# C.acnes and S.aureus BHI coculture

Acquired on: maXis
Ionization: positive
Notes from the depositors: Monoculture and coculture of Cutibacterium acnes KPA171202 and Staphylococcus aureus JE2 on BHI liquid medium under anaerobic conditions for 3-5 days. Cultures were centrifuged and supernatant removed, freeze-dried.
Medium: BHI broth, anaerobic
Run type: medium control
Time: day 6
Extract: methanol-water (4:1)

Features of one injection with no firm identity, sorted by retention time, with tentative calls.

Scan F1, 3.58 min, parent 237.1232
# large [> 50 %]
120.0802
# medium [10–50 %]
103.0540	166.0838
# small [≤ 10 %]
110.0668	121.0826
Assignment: C12H17N2O3+; most likely C12H16N2O3 as [M+H]+. No structure assigned. This scan alone may not settle the call.
Fragment ions: 103.0540 C8H7+; 120.0802 C8H10N+
Structure candidates for C12H16N2O3 [M+H]+, most likely first: 2-(ethylcarbamoylamino)-3-phenylpropanoic acid, CCNC(=O)NC(Cc1ccccc1)C(=O)O 13%; Ala-phe, CC(N)C(=O)NC(Cc1ccccc1)C(=O)O 10%; beta-Ala-Phe, NCCC(=O)NC(Cc1ccccc1)C(=O)O 4%; something else 73%

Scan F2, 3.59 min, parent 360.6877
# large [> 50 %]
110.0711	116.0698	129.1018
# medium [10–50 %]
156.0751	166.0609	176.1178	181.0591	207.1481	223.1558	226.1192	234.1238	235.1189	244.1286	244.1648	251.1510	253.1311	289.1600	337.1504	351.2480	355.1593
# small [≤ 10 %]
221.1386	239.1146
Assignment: Fragments with one fitting formula: 129.1018 C6H13N2O+, 116.0698 C5H10NO2+. No formula scored well. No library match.

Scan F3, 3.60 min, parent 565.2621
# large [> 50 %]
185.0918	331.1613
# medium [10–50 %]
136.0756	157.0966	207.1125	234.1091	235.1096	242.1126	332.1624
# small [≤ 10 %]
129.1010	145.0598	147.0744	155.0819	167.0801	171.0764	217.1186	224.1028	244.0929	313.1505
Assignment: C25H37N6O9+; most likely C25H36N6O9 as [M+H]+. No structure assigned.
Fragment ions: 129.1010 C6H13N2O+; 136.0756 C8H10NO+; 145.0598 C5H9N2O3+; 157.0966 C7H13N2O2+; 167.0801 C8H11N2O2+; 171.0764 C7H11N2O3+; 185.0918 C8H13N2O3+; 207.1125 C11H15N2O2+; 217.1186 C10H13N6+; 224.1028 C10H14N3O3+; 242.1126 C10H16N3O4+
Structure candidates for C25H36N6O9 [M+H]+, most likely first: CC(N)C(=O)NC(Cc1ccc(O)cc1)C(=O)N1CCCC1C(=O)NC(CO)C(=O)NCC(=O)NC(C)C(=O)O (in silico) 11%; something else 89%

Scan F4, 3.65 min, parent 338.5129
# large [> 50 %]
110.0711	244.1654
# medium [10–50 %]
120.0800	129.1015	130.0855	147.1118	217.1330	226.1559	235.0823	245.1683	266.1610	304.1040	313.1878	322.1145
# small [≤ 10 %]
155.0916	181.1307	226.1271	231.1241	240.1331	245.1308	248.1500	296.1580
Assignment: Fragments with one fitting formula: 130.0855 C6H12NO2+, 129.1015 C6H13N2O+, 120.0800 C8H10N+. No formula scored well. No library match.

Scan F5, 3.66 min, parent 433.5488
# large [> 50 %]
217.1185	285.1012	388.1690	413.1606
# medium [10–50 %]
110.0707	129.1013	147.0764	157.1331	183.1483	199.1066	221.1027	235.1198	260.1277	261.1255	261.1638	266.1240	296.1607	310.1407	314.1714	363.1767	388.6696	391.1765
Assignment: Fragments with one fitting formula: 157.1331 C8H17N2O+, 110.0707 C5H8N3+. Often a marker: 110.0707 (histidine immonium); isomers are possible. No formula scored well. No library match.

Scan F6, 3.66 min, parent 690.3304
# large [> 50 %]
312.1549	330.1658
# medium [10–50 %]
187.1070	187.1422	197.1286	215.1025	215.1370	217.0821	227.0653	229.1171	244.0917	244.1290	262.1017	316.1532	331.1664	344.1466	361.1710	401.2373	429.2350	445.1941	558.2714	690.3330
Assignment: C28H48N7O13+; most likely C28H47N7O13 as [M+H]+. No structure assigned.
Fragment ions: 187.1070 C8H15N2O3+; 217.0821 C9H9N6O+; 227.0653 C9H11N2O5+; 229.1171 C10H17N2O4+; 244.0917 C9H14N3O5+; 262.1017 C9H16N3O6+; 361.1710 C14H25N4O7+; 445.1941 C20H31NO10+•; 558.2714 C19H40N7O12+

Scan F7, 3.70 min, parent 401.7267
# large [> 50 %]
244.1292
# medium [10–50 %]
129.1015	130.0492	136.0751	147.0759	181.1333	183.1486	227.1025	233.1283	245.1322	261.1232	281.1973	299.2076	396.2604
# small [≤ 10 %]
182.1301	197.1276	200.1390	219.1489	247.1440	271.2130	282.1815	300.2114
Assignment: Fragments with one fitting formula: 147.0759 C5H11N2O3+, 136.0751 C8H10NO+, 130.0492 C5H8NO3+, 129.1015 C6H13N2O+. Often a marker: 136.0751 (tyrosine immonium); isomers are possible. No formula scored well. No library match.

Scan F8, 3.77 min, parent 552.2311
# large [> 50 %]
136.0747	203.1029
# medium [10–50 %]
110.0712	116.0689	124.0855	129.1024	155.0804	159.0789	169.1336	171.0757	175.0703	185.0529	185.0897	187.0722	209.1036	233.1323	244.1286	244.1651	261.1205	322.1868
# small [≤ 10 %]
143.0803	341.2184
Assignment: Tentative composition C24H34N5O10+. This scan alone may not settle the call.
Fragment ions: 110.0712 C5H8N3+; 124.0855 C6H10N3+; 129.1024 C6H13N2O+; 136.0747 C8H10NO+; 143.0803 C6H11N2O2+; 155.0804 C7H11N2O2+; 159.0789 C11H11O+; 169.1336 C9H17N2O+; 171.0757 C7H11N2O3+; 175.0703 C6H11N2O4+; 185.0897 C6H11N5O2+•; 187.0722 C10H9N3O+•; 209.1036 C11H15NO3+•; 233.1323 C18H17+; 244.1286 C10H18N3O4+; 244.1651 C11H22N3O3+; 322.1868 C15H24N5O3+
Structure candidates for C24H33N5O10 [M+H]+, most likely first: CC(NC(=O)C(N)CC(=O)O)C(=O)NC(Cc1ccc(O)cc1)C(=O)N1CCCC1C(=O)NC(CO)C(=O)O 34%; something else 66%

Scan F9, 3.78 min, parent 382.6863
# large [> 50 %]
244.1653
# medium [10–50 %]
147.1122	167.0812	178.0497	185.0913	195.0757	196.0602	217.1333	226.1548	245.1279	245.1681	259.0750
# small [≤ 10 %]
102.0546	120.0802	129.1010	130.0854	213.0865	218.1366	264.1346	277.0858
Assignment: Fragments with one fitting formula: 167.0812 C8H11N2O2+, 147.1122 C6H15N2O2+, 102.0546 C4H8NO2+. No formula scored well. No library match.

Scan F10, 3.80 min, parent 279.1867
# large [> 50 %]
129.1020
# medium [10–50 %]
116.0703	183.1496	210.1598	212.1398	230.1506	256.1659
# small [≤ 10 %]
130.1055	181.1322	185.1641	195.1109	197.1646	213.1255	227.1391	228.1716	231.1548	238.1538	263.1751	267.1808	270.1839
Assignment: No formula scored well. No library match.

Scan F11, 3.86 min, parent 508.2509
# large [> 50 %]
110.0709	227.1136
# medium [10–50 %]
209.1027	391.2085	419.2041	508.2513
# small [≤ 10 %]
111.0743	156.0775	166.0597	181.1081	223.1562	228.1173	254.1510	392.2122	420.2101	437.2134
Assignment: C22H34N7O7+; most likely C22H33N7O7 as [M+H]+. No structure assigned.
Fragment ions: 110.0709 C5H8N3+; 166.0597 C7H8N3O2+; 181.1081 C8H13N4O+; 209.1027 C9H13N4O2+; 227.1136 C9H15N4O3+; 437.2134 C19H29N6O6+ (C3H5NO lost); 508.2513 precursor

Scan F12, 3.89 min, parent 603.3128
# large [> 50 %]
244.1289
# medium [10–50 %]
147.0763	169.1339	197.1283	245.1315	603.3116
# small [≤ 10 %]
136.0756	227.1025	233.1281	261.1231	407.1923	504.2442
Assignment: Likely CC(C)C(N)C(=O)N1CCCC1C(=O)NC(Cc1ccc(O)cc1)C(=O)N1CCCC1C(=O)NC(CCC(N)=O)C(=O)O or a close isomer (C29H42N6O8, [M+H]+).
Fragment ions: 136.0756 C8H10NO+; 147.0763 C5H11N2O3+; 197.1283 C10H17N2O2+; 233.1281 C13H17N2O2+; 244.1289 C10H18N3O4+; 261.1231 C14H17N2O3+; 504.2442 C24H34N5O7+ (C5H9NO lost); 603.3116 precursor
Structure candidates for C29H42N6O8 [M+H]+, most likely first: CC(C)C(N)C(=O)N1CCCC1C(=O)NC(Cc1ccc(O)cc1)C(=O)N1CCCC1C(=O)NC(CCC(N)=O)C(=O)O 78%; something else 22%

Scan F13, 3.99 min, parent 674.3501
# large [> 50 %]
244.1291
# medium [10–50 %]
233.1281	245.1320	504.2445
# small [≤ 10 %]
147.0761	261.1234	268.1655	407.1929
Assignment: Tentatively CC(N)C(=O)NC(C(=O)N1CCCC1C(=O)NC(Cc1ccc(O)cc1)C(=O)N1CCCC1C(=O)NC(CCC(N)=O)C(=O)O)C(C)C or a related isomer (C32H47N7O9, [M+H]+).
Fragment ions: 147.0761 C5H11N2O3+; 233.1281 C13H17N2O2+
Structure candidates for C32H47N7O9 [M+H]+, most likely first: CC(N)C(=O)NC(C(=O)N1CCCC1C(=O)NC(Cc1ccc(O)cc1)C(=O)N1CCCC1C(=O)NC(CCC(N)=O)C(=O)O)C(C)C 51%; something else 49%

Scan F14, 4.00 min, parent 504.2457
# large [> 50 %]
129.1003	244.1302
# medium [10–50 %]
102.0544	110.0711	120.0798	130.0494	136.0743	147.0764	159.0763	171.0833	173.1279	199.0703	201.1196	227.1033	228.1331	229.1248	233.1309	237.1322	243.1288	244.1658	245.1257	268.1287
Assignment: C24H34N5O7+; most likely C24H33N5O7 as [M+H]+. No structure assigned.
Fragment ions: 102.0544 C4H8NO2+; 110.0711 C5H8N3+; 120.0798 C8H10N+; 130.0494 C5H8NO3+; 136.0743 C8H10NO+; 147.0764 C5H11N2O3+; 159.0763 C6H11N2O3+; 173.1279 C8H17N2O2+; 199.0703 C8H11N2O4+; 227.1033 C13H13N3O+•; 228.1331 C10H18N3O3+; 233.1309 C18H17+; 237.1322 C10H21O6+; 243.1288 C6H19N4O6+; 268.1287 C12H18N3O4+
Structure candidates for C24H33N5O7 [M+H]+, most likely first: NC(=O)CCC(NC(=O)C1CCCN1C(=O)C(Cc1ccc(O)cc1)NC(=O)C1CCCN1)C(=O)O (in silico) 18%; something else 82%

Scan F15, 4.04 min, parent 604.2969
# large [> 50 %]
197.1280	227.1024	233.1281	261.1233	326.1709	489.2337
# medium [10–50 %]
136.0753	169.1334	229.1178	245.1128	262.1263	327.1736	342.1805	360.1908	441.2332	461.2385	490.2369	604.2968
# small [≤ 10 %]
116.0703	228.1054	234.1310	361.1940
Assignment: Likely beta-casochemotide-1, CC(C)C(NC(=O)C1CCCN1C(=O)C(N)Cc1ccc(O)cc1)C(=O)NC(CCC(=O)O)C(=O)N1CCCC1C(=O)O or a close isomer (C29H41N5O9, [M+H]+). Likely class: Polypeptides.
Fragment ions: 116.0703 C5H10NO2+; 136.0753 C8H10NO+; 169.1334 C9H17N2O+; 197.1280 C10H17N2O2+; 227.1024 C10H15N2O4+; 229.1178 C10H17N2O4+; 233.1281 C13H17N2O2+; 245.1128 C10H17N2O5+; 261.1233 C14H17N2O3+; 342.1805 C19H24N3O3+; 360.1908 C19H26N3O4+; 441.2332 C20H33N4O7+; 461.2385 C23H33N4O6+; 604.2968 precursor
Structure candidates for C29H41N5O9 [M+H]+, most likely first: beta-casochemotide-1, CC(C)C(NC(=O)C1CCCN1C(=O)C(N)Cc1ccc(O)cc1)C(=O)NC(CCC(=O)O)C(=O)N1CCCC1C(=O)O 74%; something else 26%

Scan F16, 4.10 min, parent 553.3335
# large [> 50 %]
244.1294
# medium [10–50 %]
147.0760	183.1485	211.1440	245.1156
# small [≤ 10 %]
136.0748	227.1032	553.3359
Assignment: Tentatively CC(C)CC(N)C(=O)N1CCCC1C(=O)NC(C(=O)N1CCCC1C(=O)NC(CCC(N)=O)C(=O)O)C(C)C or a related isomer (C26H44N6O7, [M+H]+).
Fragment ions: 136.0748 C8H10NO+; 147.0760 C5H11N2O3+; 183.1485 C10H19N2O+; 211.1440 C11H19N2O2+; 227.1032 C11H11N6+; 245.1156 C15H17O3+; 553.3359 precursor
Structure candidates for C26H44N6O7 [M+H]+, most likely first: CC(C)CC(N)C(=O)N1CCCC1C(=O)NC(C(=O)N1CCCC1C(=O)NC(CCC(N)=O)C(=O)O)C(C)C 53%; CCC(C)C(N)C(=O)N1CCCC1C(=O)NC(C(=O)N1CCCC1C(=O)NC(CCC(N)=O)C(=O)O)C(C)C (in silico) 7%; something else 40%

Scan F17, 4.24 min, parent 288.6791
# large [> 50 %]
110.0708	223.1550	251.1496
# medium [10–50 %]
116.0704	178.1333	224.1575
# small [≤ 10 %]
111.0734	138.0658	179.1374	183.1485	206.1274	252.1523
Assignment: No formula scored well. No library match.

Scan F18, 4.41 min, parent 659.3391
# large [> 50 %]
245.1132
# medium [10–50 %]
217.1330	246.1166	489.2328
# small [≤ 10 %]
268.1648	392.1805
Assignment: Likely CC(NC(=O)C(N)C(C)C)C(=O)N1CCCC1C(=O)NC(Cc1ccccc1)C(=O)N1CCCC1C(=O)NC(CCC(=O)O)C(=O)O or a close isomer (C32H46N6O9, [M+H]+). Likely class: Carboxylic acids and derivatives.
Fragment ions: 217.1330 C13H17N2O+; 268.1648 C13H22N3O3+; 392.1805 C19H26N3O6+; 489.2328 C24H33N4O7+
Structure candidates for C32H46N6O9 [M+H]+, most likely first: CC(NC(=O)C(N)C(C)C)C(=O)N1CCCC1C(=O)NC(Cc1ccccc1)C(=O)N1CCCC1C(=O)NC(CCC(=O)O)C(=O)O 80%; something else 20%

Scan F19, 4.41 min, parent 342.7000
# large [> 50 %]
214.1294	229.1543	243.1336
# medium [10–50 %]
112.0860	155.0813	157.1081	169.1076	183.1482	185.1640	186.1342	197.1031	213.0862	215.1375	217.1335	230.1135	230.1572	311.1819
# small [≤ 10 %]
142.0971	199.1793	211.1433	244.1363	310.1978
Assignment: Fragments with one fitting formula: 112.0860 C5H10N3+. No formula scored well. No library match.

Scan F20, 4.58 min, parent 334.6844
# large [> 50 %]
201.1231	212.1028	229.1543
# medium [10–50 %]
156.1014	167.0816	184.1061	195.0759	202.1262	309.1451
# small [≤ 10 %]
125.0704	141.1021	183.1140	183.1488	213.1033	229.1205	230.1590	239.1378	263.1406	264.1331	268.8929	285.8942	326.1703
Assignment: Fragments with one fitting formula: 125.0704 C6H9N2O+. No formula scored well. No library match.

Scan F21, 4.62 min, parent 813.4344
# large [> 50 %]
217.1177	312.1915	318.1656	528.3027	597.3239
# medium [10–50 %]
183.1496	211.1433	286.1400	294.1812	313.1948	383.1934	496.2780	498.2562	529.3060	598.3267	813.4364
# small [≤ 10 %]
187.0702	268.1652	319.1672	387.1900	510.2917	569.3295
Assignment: C36H61N8O13+; most likely C36H60N8O13 as [M+H]+. No structure assigned.
Fragment ions: 187.0702 C7H11N2O4+; 211.1433 C11H19N2O2+; 268.1652 C13H22N3O3+; 286.1400 C13H16N7O+; 496.2780 C28H38N3O5+; 813.4364 precursor

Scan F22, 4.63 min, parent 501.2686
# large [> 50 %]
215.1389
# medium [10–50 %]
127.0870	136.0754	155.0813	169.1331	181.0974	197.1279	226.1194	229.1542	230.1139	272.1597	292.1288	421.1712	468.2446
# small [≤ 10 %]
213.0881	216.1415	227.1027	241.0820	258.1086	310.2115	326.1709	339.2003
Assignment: Fragments with one fitting formula: 169.1331 C9H17N2O+, 136.0754 C8H10NO+. Often a marker: 136.0754 (tyrosine immonium); isomers are possible. No formula scored well. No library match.
